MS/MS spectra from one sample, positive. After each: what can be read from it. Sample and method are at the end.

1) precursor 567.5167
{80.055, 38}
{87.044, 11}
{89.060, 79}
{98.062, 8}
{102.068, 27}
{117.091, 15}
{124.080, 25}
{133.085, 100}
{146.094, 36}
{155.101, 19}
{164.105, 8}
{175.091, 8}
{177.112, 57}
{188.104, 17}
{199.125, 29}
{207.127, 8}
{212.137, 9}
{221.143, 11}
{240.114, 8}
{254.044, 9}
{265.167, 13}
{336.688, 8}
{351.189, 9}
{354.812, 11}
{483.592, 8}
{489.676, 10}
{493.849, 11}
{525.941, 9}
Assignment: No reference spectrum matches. Formula: undetermined. By mass alone: 117.091 C6H13O2+, 89.060 C4H9O2+, 87.044 C4H7O2+. Commonly read as 89.060 (polyethylene glycol unit), though other structures fit. It comes off at 4.5 min.

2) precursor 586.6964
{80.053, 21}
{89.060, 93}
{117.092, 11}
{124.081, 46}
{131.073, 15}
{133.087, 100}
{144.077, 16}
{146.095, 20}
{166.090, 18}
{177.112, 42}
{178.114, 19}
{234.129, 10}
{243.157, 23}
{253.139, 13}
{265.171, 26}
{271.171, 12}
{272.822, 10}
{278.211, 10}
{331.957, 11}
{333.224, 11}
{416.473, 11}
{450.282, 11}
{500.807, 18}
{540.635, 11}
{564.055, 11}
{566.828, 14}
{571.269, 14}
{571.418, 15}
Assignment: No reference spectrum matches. Formula: undetermined. By mass alone: 133.087 C6H13O3+, 89.060 C4H9O2+. Commonly read as 133.087 (polyethylene glycol unit), 89.060 (polyethylene glycol unit), though other structures fit. It comes off at 4.5 min.

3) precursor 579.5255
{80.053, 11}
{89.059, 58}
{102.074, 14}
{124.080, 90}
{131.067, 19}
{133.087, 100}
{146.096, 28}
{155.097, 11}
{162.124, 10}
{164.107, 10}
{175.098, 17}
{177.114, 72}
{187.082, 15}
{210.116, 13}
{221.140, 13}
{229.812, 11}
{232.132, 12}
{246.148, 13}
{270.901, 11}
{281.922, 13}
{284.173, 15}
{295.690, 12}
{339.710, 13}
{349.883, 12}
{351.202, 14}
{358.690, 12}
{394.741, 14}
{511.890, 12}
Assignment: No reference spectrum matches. Formula: undetermined. By mass alone: 164.107 C10H14NO+, 146.096 C10H12N+, 89.059 C4H9O2+. Commonly read as 89.059 (polyethylene glycol unit), though other structures fit. It comes off at 4.5 min.

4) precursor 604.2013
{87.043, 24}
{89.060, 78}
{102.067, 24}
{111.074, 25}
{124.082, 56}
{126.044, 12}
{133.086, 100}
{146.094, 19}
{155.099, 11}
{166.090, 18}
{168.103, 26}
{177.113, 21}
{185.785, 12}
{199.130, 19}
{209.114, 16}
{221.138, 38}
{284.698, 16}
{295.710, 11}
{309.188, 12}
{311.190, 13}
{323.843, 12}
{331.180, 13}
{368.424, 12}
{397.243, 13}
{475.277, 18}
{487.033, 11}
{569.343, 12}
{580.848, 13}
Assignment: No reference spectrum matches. Formula: undetermined. By mass alone: 89.060 C4H9O2+, 87.043 C4H7O2+. Commonly read as 89.060 (polyethylene glycol unit), though other structures fit. It comes off at 4.5 min.

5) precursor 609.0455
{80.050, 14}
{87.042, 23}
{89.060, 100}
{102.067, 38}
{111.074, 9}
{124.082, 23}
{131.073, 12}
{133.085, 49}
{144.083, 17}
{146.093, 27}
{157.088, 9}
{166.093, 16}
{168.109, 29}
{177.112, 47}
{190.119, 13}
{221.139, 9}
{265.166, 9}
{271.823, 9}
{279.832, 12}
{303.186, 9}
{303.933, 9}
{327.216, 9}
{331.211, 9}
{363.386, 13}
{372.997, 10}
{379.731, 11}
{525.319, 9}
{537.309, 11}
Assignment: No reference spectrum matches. Formula: undetermined. By mass alone: 89.060 C4H9O2+, 80.050 C5H6N+. Commonly read as 89.060 (polyethylene glycol unit), though other structures fit. It comes off at 4.5 min.

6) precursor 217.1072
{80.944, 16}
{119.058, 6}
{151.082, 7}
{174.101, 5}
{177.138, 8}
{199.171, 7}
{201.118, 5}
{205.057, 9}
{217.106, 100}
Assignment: Likely inorganic or metal-containing ion. A better scan would help confirm this. It comes off at 9.7 min.

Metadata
Instrument: maXis
Study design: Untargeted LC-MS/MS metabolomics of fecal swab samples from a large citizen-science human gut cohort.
Sample: run type: blank
Project: AmericanGut3K dataset
